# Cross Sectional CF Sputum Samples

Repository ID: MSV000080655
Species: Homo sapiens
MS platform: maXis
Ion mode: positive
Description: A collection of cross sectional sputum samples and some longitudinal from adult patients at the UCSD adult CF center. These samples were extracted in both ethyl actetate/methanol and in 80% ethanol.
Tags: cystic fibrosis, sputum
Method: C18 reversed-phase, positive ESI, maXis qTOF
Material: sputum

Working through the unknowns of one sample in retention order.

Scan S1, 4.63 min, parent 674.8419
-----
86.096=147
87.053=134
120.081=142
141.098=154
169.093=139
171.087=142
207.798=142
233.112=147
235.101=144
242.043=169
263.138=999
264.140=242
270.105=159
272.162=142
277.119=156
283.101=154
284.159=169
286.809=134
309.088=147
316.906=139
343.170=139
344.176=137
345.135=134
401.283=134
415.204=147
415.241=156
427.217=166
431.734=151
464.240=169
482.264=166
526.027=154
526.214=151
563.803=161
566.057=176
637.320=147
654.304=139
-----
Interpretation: By mass alone: 120.081 C8H10N+, 86.096 C5H12N+. Formula: undetermined. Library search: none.

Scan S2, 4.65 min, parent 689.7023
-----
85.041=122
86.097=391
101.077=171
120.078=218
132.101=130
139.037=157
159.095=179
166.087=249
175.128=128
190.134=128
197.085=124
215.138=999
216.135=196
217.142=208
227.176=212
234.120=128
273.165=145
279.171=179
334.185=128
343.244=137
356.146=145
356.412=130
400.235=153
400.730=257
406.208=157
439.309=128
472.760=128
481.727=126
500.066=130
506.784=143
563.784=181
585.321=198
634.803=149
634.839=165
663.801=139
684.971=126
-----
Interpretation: By mass alone: 166.087 C9H12NO2+, 86.097 C5H12N+. Formula: undetermined. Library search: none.

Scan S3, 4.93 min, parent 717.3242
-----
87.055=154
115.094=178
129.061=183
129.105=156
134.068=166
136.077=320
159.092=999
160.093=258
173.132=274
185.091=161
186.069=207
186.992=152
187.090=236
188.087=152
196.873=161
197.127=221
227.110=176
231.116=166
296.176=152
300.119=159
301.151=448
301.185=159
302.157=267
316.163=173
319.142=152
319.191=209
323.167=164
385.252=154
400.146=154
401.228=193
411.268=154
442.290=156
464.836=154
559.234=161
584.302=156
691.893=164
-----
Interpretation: By mass alone: 87.055 C3H7N2O+. Formula: undetermined. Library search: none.
